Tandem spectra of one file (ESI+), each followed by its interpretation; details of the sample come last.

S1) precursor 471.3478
57.0704 : 20.2 (C4H9+)
69.0703 : 21.6 (C5H9+)
81.0701 : 32.7 (C6H9+)
93.0699 : 27.6 (C7H9+)
95.0856 : 40.9 (C7H11+)
97.0649 : 39.2 (C6H9O+)
97.1013 : 21.8 (C7H13+)
109.1014 : 29.1 (C8H13+)
121.1013 : 28.0
125.0598 : 25.1 (C7H9O2+)
135.1168 : 19.4 (C10H15+)
161.1328 : 29.3 (C12H17+)
191.1796 : 23.4 (C14H23+)
471.3478 : 100.0 (C30H47O4+ precursor)
Which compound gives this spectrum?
The ion is C30H47O4+. Class: Prenol lipids. This scan alone may not settle the call. Retention 5.0 min.

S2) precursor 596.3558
152.9948 : 14.8 (C3H6O5P+)
162.9791 : 17.7 (C4H4O5P+)
180.9897 : 99.4 (C4H6O6P+)
216.9894 : 7.9 (C7H6O6P+)
219.0056 : 15.6 (C7H8O6P+)
235.0003 : 47.1 (C7H8O7P+)
237.0523 : 17.2 (C8H14O6P+)
244.9844 : 18.8 (C8H6O7P+)
262.9949 : 100.0 (C8H8O8P+)
263.9982 : 8.3
293.1143 : 8.8 (C12H22O6P+)
319.0577 : 20.9 (C12H16O8P+)
375.1207 : 12.0
449.1936 : 19.5
Annotation?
Tentative composition C28H55NO10P+. Retention 5.1 min.

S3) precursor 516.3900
81.0700 : 27.2 (C6H9+)
83.0856 : 21.1 (C6H11+)
87.0441 : 30.0 (C4H7O2+)
95.0492 : 25.8 (C6H7O+)
95.0856 : 25.5 (C7H11+)
97.1013 : 47.4 (C7H13+)
125.0962 : 65.7
183.1017 : 33.9 (C10H15O3+)
189.1121 : 49.6 (C9H17O4+)
227.1280 : 100.0 (C12H19O4+)
245.1382 : 49.2 (C12H21O5+)
311.2579 : 34.9 (C19H35O3+)
481.3522 : 63.2 (C28H49O6+ (loss of H2O + NH3))
482.3564 : 21.9
Annotation?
Tentative composition C28H54NO7+. Retention 5.0 min.

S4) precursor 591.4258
57.0704 : 4.4 (C4H9+)
59.0497 : 6.3 (C3H7O+)
69.0702 : 4.7 (C5H9+)
71.0859 : 5.4 (C5H11+)
81.0700 : 18.6 (C6H9+)
89.0598 : 12.2
93.0700 : 4.3 (C7H9+)
95.0855 : 7.4 (C7H11+)
107.0856 : 6.0 (C8H11+)
109.1014 : 6.0 (C8H13+)
133.0860 : 6.1
411.3624 : 100.0 (C29H47O+)
412.3654 : 29.0
429.3737 : 5.4 (C29H49O2+)
Identity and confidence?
Ion C35H59O7+, likely [M+H]+ of C35H58O7; structure open. Class: Steroids and steroid derivatives. Retention 5.0 min.
Possible structures for C35H58O7 [M+H]+ (probability): CCC(CCC(C)C1CCC2C3C(=O)C=C4CC(OC5OC(CO)C(O)C(O)C5O)CCC4(C)C3CCC12C)C(C)C, p=0.49 | other, p=0.51

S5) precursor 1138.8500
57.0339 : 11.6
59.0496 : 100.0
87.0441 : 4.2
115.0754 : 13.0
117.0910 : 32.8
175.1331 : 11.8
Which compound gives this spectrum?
Small ions: 59.0496 C3H7O+, 57.0339 C3H5O+. Retention 5.0 min.

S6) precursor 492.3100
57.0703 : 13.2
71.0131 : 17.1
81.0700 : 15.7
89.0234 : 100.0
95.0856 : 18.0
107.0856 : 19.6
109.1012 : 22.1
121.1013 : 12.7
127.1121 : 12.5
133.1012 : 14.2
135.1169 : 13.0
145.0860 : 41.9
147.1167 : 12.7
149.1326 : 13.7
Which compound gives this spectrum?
Small ions: 149.1326 C11H17+, 147.1167 C11H15+, 135.1169 C10H15+, 133.1012 C10H13+, 127.1121 C8H15O+, 109.1012 C8H13+, 107.0856 C8H11+, 95.0856 C7H11+, 89.0234 C3H5O3+, 81.0700 C6H9+, 71.0131 C3H3O2+, 57.0703 C4H9+. Formula candidates: C31H42NO4+ (score 0.48, explains 100%); C24H47NO7P+ (score 0.10, explains 100%). Retention 5.0 min.

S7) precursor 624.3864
152.9946 : 10.3 (C3H6O5P+)
162.9791 : 12.8 (C4H4O5P+)
180.9896 : 91.4 (C4H6O6P+)
216.9898 : 8.0 (C7H6O6P+)
219.0054 : 14.3 (C7H8O6P+)
235.0002 : 39.9 (C7H8O7P+)
237.0521 : 15.8 (C8H14O6P+)
244.9843 : 18.1 (C8H6O7P+)
262.9948 : 100.0 (C8H8O8P+)
293.1143 : 8.8 (C12H22O6P+)
319.0573 : 20.2 (C12H16O8P+)
375.1199 : 12.5
393.1302 : 7.3
449.1935 : 23.3
What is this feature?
Tentative composition C30H59NO10P+. Retention 5.1 min.

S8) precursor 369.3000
57.0704 : 4.5 (C4H9+)
67.0546 : 3.9 (C5H7+)
69.0702 : 3.5 (C5H9+)
71.0857 : 3.6 (C5H11+)
81.0701 : 4.2 (C6H9+)
83.0492 : 4.0 (C5H7O+)
83.0858 : 3.3 (C6H11+)
86.0603 : 3.8
93.0699 : 2.8 (C7H9+)
95.0491 : 35.2 (C6H7O+)
95.0855 : 6.1 (C7H11+)
109.1013 : 3.5 (C8H13+)
335.2949 : 4.6
369.2987 : 100.0 (C22H41O4+ precursor)
What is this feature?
Tentative composition C22H41O4+. Retention 5.0 min.

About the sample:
Organism: Homo sapiens
Acquired on: Q Exactive
This injection: extract: ethanol-water (9:1); time: day 6; method: C18 reverse phase, positive ESI, Q Exactive; material: oral cavity swab
Tags: SEED, untargeted metabolomics, fecal
